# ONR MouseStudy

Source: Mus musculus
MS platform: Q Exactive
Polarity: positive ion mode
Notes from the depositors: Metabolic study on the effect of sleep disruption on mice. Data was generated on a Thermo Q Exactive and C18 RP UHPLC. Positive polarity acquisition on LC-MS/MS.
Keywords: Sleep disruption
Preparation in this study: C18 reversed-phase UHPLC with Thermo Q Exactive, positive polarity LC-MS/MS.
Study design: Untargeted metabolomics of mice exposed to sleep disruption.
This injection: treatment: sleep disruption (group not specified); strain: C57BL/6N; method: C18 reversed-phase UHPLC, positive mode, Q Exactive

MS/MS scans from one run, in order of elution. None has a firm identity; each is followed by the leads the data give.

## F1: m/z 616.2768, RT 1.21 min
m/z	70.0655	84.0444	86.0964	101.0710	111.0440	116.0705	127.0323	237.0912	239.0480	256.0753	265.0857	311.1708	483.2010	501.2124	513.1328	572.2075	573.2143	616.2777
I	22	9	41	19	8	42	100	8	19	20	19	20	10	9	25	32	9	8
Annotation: Small ions: 116.0705 C5H10NO2+, 101.0710 C4H9N2O+, 86.0964 C5H12N+, 84.0444 C4H6NO+, 70.0655 C4H8N+. Possible markers: 86.0964 (leucine or isoleucine immonium), 70.0655 (proline immonium).

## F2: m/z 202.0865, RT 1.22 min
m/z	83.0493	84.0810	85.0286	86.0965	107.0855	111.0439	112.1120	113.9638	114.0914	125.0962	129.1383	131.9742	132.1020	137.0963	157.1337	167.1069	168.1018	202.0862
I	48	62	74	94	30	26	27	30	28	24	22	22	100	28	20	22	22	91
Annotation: Small ions: 107.0855 C8H11+.

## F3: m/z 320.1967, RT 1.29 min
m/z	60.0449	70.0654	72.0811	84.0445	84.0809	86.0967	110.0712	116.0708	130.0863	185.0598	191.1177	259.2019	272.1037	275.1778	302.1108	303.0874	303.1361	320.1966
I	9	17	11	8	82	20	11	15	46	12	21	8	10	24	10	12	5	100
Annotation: Ranked ion formulas (unconfirmed): C17H26N3O3+, score 0.22. Small ions: 116.0708 C5H10NO2+, 86.0967 C5H12N+, 84.0809 C5H10N+, 84.0445 C4H6NO+, 72.0811 C4H10N+, 70.0654 C4H8N+, 60.0449 C2H6NO+. Possible markers: 86.0967 (leucine or isoleucine immonium), 84.0809 (lysine or pipecolate immonium), 70.0654 (proline immonium).

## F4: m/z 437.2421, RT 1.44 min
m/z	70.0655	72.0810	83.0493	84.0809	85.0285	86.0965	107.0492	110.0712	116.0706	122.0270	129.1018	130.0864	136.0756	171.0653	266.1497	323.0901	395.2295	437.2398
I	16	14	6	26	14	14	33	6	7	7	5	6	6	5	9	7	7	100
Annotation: Small ions: 116.0706 C5H10NO2+, 86.0965 C5H12N+, 85.0285 C4H5O2+, 84.0809 C5H10N+, 72.0810 C4H10N+, 70.0655 C4H8N+. Possible markers: 86.0965 (leucine or isoleucine immonium), 84.0809 (lysine or pipecolate immonium), 70.0655 (proline immonium).

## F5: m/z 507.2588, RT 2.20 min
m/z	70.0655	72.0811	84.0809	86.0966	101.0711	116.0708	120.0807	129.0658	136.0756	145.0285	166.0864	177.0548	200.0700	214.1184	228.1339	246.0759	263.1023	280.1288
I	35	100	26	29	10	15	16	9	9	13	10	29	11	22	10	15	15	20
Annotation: Small ions: 129.0658 C5H9N2O2+, 120.0807 C8H10N+, 116.0708 C5H10NO2+, 101.0711 C4H9N2O+, 86.0966 C5H12N+, 84.0809 C5H10N+, 72.0811 C4H10N+, 70.0655 C4H8N+. Possible markers: 120.0807 (phenylalanine immonium), 86.0966 (leucine or isoleucine immonium), 84.0809 (lysine or pipecolate immonium).

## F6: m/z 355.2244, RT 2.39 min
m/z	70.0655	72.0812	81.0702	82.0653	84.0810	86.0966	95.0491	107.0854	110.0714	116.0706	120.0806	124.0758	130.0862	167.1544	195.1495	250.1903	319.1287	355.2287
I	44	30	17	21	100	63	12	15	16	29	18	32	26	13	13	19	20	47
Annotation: Best ion formula, uncertain: C18H31N2O5+. A better scan would help confirm this.
Peak assignments: 70.0655 C4H8N+; 72.0812 C4H10N+; 81.0702 C6H9+; 82.0653 C5H8N+; 84.0810 C5H10N+; 86.0966 C5H12N+; 95.0491 C6H7O+; 107.0854 C8H11+; 116.0706 C5H10NO2+; 120.0806 C8H10N+; 124.0758 C7H10NO+; 130.0862 C6H12NO2+; 167.1544 C10H19N2+; 195.1495 C11H19N2O+

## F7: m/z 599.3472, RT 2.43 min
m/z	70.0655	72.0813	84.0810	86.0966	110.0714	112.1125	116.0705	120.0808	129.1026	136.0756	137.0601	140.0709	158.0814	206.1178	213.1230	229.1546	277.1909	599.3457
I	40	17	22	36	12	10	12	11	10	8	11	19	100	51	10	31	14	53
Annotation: Ranked ion formulas (unconfirmed): C37H47N2O5+, score 0.49. Small ions: 129.1026 C6H13N2O+, 120.0808 C8H10N+, 116.0705 C5H10NO2+, 112.1125 C7H14N+, 86.0966 C5H12N+, 84.0810 C5H10N+, 72.0813 C4H10N+, 70.0655 C4H8N+. Possible markers: 86.0966 (leucine or isoleucine immonium), 84.0810 (lysine or pipecolate immonium), 70.0655 (proline immonium).

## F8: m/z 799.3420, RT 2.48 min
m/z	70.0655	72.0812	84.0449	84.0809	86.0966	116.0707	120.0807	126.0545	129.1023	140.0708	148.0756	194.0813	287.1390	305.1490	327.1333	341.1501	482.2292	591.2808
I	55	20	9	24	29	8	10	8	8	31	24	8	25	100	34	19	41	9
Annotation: Small ions: 120.0807 C8H10N+, 116.0707 C5H10NO2+, 86.0966 C5H12N+, 84.0809 C5H10N+, 84.0449 C4H6NO+, 72.0812 C4H10N+, 70.0655 C4H8N+. Possible markers: 86.0966 (leucine or isoleucine immonium), 84.0809 (lysine or pipecolate immonium), 70.0655 (proline immonium).

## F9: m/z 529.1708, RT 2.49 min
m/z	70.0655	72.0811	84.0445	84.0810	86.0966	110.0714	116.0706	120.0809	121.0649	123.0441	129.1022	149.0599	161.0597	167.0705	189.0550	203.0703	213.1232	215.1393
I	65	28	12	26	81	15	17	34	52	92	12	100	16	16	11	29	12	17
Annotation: Small ions: 120.0809 C8H10N+, 116.0706 C5H10NO2+, 86.0966 C5H12N+, 84.0810 C5H10N+, 84.0445 C4H6NO+, 72.0811 C4H10N+, 70.0655 C4H8N+. Possible markers: 120.0809 (phenylalanine immonium), 86.0966 (leucine or isoleucine immonium), 84.0810 (lysine or pipecolate immonium).

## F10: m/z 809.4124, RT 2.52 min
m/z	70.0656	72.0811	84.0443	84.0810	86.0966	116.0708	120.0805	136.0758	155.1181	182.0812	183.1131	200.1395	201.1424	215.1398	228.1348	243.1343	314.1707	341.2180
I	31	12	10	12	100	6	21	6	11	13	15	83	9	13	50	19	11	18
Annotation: Small ions: 120.0805 C8H10N+, 116.0708 C5H10NO2+, 86.0966 C5H12N+, 84.0810 C5H10N+, 84.0443 C4H6NO+, 72.0811 C4H10N+, 70.0656 C4H8N+. Possible markers: 120.0805 (phenylalanine immonium), 86.0966 (leucine or isoleucine immonium), 70.0656 (proline immonium).

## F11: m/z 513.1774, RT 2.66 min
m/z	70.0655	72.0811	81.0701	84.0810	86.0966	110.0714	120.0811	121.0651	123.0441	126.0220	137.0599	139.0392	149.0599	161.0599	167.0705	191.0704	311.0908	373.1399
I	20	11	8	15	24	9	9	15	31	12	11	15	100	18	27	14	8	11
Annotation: Small ions: 120.0811 C8H10N+, 86.0966 C5H12N+, 84.0810 C5H10N+, 81.0701 C6H9+, 72.0811 C4H10N+, 70.0655 C4H8N+. Possible markers: 70.0655 (proline immonium).

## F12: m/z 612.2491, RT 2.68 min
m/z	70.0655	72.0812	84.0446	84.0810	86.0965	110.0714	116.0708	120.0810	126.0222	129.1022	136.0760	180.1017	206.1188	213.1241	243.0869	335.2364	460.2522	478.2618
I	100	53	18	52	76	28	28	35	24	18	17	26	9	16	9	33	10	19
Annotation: Small ions: 120.0810 C8H10N+, 116.0708 C5H10NO2+, 86.0965 C5H12N+, 84.0810 C5H10N+, 84.0446 C4H6NO+, 72.0812 C4H10N+, 70.0655 C4H8N+. Possible markers: 120.0810 (phenylalanine immonium), 86.0965 (leucine or isoleucine immonium), 84.0810 (lysine or pipecolate immonium).

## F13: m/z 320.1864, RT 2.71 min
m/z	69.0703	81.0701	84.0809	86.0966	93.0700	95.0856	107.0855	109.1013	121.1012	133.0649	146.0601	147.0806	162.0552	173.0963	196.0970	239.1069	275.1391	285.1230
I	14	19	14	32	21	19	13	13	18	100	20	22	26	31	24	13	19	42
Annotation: Reads as metal adduct ion.

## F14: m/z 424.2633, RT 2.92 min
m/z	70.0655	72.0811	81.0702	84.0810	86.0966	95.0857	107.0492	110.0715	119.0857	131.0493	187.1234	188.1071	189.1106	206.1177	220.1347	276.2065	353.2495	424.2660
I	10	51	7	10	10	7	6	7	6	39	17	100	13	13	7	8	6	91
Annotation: Ranked ion formulas (unconfirmed): C22H38N3O3S+, score 0.60. If right, neutral C22H37N3O3S, [M+H]+. Under C22H38N3O3S+: fragment formulas: 276.2065 C16H26N3O+, 220.1347 C13H18NO2+, 206.1177 C12H16NO2+, 188.1071 C12H14NO+, 187.1234 C12H15N2+, 131.0493 C9H7O+, 119.0857 C9H11+, 110.0715 C5H8N3+, 107.0492 C7H7O+, 95.0857 C7H11+, 86.0966 C5H12N+, 84.0810 C5H10N+, 81.0702 C6H9+, 72.0811 C4H10N+, 70.0655 C4H8N+.

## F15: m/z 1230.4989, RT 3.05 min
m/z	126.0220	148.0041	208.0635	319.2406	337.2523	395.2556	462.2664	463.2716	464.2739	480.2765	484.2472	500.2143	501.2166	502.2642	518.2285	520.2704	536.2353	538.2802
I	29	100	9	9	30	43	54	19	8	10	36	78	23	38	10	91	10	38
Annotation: Ion C60H80NO26+, likely [2M+NH4]+ of C30H38O13; structure open. This ion alone may not settle the call.
Peak assignments: 319.2406 C24H31+; 337.2523 C24H33O+; 395.2556 C26H35O3+; 462.2664 C29H36NO4+; 480.2765 C29H38NO5+; 484.2472 C31H34NO4+; 500.2143 C23H34NO11+; 502.2642 C24H40NO10+
